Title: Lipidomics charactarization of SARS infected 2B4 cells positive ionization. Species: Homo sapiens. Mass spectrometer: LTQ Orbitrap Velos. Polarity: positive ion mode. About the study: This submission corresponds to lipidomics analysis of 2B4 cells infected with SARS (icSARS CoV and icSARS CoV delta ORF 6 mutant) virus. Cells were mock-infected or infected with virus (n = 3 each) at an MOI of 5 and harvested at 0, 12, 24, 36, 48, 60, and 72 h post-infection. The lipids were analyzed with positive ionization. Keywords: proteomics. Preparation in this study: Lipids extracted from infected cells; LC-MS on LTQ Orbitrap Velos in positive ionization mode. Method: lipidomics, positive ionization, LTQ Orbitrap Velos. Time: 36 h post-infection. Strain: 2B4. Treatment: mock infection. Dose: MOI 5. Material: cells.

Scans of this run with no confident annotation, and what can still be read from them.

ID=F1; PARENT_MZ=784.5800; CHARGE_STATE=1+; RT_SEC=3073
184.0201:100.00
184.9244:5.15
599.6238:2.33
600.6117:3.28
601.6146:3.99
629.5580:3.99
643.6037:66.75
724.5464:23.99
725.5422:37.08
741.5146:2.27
Tentative composition C44H83NO8P+. This scan alone may not settle the call.

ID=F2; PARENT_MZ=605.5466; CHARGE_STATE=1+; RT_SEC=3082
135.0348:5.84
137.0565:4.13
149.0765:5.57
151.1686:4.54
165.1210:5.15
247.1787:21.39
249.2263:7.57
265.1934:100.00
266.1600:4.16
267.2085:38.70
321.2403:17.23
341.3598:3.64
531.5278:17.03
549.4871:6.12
Ion C39H73O4+, likely [M+H-H2O]+ of C39H74O5; structure open. Class: Glycerolipids. This scan alone may not settle the call. Confidence 0.88.

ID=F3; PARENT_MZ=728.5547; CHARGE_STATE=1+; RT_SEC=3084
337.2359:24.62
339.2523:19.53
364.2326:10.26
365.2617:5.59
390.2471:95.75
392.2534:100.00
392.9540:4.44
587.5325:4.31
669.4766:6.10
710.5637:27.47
Tentative composition C41H79NO7P+. Class: Glycerophospholipids. This scan alone may not settle the call. Confidence 0.70.

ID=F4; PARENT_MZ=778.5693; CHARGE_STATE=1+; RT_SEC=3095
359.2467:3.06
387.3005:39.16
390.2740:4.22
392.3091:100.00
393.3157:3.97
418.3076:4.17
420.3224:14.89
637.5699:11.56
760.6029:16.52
Ion formula C45H81NO7P+; adduct and structure open. This scan alone may not settle the call.

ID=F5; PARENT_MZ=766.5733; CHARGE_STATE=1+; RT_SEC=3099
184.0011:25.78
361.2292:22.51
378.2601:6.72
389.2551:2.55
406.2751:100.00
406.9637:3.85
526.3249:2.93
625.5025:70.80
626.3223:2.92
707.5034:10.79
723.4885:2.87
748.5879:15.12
Tentative composition C44H81NO7P+. This scan alone may not settle the call. Confidence 0.62.

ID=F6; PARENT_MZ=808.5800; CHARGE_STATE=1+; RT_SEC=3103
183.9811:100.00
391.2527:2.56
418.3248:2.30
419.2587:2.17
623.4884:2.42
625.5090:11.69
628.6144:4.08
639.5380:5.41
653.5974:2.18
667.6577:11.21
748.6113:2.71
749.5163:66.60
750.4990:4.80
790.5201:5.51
Tentative composition C46H83NO8P+. This scan alone may not settle the call.

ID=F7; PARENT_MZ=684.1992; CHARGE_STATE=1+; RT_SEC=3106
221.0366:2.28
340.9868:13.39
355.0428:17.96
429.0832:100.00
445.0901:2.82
Reads as siloxane background ion. This scan alone may not settle the call. Confidence 0.93.

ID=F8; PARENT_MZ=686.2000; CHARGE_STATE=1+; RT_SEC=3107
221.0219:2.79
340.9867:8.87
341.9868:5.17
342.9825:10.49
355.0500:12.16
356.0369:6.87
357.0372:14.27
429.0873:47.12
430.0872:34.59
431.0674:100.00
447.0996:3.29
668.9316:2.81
Reads as siloxane background ion. This scan alone may not settle the call. Confidence 0.93.

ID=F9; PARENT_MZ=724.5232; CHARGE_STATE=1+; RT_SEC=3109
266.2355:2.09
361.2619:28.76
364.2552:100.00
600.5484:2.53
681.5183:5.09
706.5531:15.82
Tentative composition C41H75NO7P+.

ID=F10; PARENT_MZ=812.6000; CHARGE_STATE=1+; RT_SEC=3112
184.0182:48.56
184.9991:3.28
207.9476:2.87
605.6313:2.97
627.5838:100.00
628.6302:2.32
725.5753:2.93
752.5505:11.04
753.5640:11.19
Tentative composition C46H85NO8P+. The selected precursor is its M+2 isotope peak. Confidence 0.51.

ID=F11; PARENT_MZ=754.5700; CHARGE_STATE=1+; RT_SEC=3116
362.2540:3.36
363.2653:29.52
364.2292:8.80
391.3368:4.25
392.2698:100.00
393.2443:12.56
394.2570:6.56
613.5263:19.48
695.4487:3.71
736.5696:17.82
Ion formula C43H81NO7P+; adduct and structure open. Class: Glycerophospholipids. This scan alone may not settle the call. Confidence 0.97.

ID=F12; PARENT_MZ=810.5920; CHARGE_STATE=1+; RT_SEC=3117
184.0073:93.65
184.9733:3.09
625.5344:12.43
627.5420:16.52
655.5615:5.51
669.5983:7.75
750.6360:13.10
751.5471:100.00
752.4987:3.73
Tentative composition C46H85NO8P+. This scan alone may not settle the call.

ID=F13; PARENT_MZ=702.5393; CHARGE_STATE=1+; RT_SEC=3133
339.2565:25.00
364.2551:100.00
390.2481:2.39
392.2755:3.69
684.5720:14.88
Ion formula C39H77NO7P+; adduct and structure open. This scan alone may not settle the call.

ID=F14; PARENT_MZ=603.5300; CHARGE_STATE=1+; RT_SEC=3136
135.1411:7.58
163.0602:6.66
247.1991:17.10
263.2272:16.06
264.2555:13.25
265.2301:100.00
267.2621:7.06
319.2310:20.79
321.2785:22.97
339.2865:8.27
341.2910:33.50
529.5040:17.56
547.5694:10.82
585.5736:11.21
Tentative composition C39H71O4+. This scan alone may not settle the call. Much of the strong signal is not assigned to this ion.

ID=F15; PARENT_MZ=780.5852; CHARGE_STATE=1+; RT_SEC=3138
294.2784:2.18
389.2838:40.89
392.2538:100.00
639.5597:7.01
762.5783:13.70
Ion C45H83NO7P+, likely [M+H]+ of C45H82NO7P; structure open. Class: Glycerophospholipids. This scan alone may not settle the call. Confidence 0.75.

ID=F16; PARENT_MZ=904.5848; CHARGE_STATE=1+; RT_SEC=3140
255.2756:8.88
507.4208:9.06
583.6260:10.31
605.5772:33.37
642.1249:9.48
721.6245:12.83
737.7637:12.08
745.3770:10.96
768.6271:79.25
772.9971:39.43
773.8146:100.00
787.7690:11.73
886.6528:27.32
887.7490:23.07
Tentative composition C47H87NO13P+. Much of the strong signal is not assigned to this ion.

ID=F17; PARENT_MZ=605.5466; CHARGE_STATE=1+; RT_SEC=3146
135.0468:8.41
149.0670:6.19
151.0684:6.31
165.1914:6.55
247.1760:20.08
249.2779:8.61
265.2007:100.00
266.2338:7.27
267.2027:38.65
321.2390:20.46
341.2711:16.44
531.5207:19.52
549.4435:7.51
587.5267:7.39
Tentative composition C39H73O4+. This scan alone may not settle the call.

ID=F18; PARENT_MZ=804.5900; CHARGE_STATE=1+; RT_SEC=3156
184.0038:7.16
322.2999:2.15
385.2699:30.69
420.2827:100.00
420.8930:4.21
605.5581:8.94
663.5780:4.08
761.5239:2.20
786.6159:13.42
Tentative composition C47H83NO7P+. This scan alone may not settle the call. Confidence 0.84.

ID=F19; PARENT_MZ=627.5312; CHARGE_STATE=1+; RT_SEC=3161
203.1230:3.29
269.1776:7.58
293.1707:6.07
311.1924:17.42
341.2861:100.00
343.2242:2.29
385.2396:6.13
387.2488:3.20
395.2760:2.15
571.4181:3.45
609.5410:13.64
Tentative composition C41H71O4+. This scan alone may not settle the call.

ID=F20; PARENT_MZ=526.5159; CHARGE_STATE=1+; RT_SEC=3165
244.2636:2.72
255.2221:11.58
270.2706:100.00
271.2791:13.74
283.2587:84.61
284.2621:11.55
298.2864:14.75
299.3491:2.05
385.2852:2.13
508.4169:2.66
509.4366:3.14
Ion formula C33H68NO3+; adduct and structure open. This scan alone may not settle the call.

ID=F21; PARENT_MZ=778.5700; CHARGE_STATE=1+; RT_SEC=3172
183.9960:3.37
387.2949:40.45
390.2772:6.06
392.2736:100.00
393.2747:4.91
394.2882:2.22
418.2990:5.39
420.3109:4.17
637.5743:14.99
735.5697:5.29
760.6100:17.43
Main product ions: 735.5697 C44H80O6P+, 420.3109 C25H42NO4+. Tentative composition C45H81NO7P+.

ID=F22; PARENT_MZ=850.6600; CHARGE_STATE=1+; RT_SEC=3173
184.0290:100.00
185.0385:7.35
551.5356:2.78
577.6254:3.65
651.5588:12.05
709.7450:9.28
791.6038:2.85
Tentatively the lipid PC 42:3 (C50H94NO8P, [M+H-H2O]+). This scan alone may not settle the call. Confidence 0.64.

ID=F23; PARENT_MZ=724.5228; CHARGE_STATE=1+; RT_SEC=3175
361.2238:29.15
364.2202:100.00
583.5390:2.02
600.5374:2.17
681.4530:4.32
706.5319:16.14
Tentative composition C41H75NO7P+. This scan alone may not settle the call.

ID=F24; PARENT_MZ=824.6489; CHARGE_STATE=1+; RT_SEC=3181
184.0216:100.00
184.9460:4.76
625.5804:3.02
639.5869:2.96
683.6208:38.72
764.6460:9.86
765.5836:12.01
Tentative composition C48H91NO7P+. This scan alone may not settle the call. Much of the strong signal is not assigned to this ion.

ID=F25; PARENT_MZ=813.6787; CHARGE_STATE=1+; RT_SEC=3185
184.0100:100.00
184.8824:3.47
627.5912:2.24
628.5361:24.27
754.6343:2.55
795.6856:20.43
Tentative composition C47H94N2O6P+. This scan alone may not settle the call.

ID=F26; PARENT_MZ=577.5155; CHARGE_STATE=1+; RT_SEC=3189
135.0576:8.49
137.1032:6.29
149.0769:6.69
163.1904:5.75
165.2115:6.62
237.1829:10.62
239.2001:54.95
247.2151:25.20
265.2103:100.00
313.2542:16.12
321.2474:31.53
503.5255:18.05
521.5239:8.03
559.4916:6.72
Peaks explained: 521.5239 C35H69O2+, 239.2001 C15H27O2+, 237.1829 C15H25O2+. Tentative composition C37H69O4+.

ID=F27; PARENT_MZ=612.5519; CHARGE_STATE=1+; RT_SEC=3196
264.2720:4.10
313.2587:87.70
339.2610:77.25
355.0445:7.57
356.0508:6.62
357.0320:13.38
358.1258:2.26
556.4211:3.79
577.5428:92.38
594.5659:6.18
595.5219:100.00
Ion formula C37H74NO5+; adduct and structure open. This scan alone may not settle the call.

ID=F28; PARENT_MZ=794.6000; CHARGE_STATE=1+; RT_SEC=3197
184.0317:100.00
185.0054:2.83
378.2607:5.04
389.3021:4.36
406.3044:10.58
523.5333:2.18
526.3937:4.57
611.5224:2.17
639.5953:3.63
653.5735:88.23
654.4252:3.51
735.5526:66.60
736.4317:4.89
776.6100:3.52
Main product ions: 406.3044 C21H45NO4P+, 378.2607 C22H36NO4+. Tentative composition C46H85NO7P+. Confidence 0.81.

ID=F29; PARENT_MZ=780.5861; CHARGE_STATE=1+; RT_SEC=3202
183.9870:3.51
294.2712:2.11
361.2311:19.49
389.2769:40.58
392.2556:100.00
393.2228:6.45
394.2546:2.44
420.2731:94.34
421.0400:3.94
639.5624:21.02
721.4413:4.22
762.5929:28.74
Ion C45H83NO7P+, likely [M+H]+ of C45H82NO7P; structure open. Class: Glycerophospholipids. This scan alone may not settle the call. Confidence 0.82.
